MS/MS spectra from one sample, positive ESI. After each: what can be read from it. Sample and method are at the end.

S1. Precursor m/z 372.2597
86.0781|44; 89.0599|512 <C4H9O2+>; 117.0019|42; 133.0861|468 <C6H13O3+>; 147.0442|999 <C9H7O2+>; 177.1126|89 <C8H17O4+>; 182.1101|47; 327.2009|338 <C14H31O8+>
Call: C16H38NO8+; most likely C16H34O8 as [M+NH4]+. No structure assigned. Likely class: Organooxygen compounds. Estimated probability 0.77. RT 110 s.
Chance of each structure for C16H34O8 [M+NH4]+: 48% CCOCCOCCOCCOCCOCCOCCOCCO; 52% other

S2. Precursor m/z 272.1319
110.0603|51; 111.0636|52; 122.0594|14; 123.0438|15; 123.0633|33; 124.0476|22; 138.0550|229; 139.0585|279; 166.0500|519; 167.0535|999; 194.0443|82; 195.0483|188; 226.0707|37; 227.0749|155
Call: Mass differences fit C2H7N to 227.0749. Candidate ion formulas, none certain: C13H22NO3S+ 0.83. Top candidate: [M+H]+ of C13H21NO3S. If C13H22NO3S+: main product ions: 227.0749 C11H15O3S+, 195.0483 C10H11O2S+, 167.0535 C9H11OS+, 166.0500 C8H8NO3+, 139.0585 C8H11S+, 138.0550 C7H8NO2+, 110.0603 C6H8NO+. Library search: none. RT 115 s.

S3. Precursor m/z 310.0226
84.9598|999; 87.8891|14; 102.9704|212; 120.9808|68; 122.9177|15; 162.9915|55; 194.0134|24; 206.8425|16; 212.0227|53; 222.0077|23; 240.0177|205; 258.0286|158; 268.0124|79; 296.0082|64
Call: Candidate ion formulas, none certain: C11H14KNO5P+ 0.14. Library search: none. RT 116 s.

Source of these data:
Organism: Zea mays, Bacillus subtilis
Instrument: Q-Exactive
Preparation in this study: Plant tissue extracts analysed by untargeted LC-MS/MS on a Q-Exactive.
Time: time point T4
Material: root
Title: Corn Time Laps II
Keywords: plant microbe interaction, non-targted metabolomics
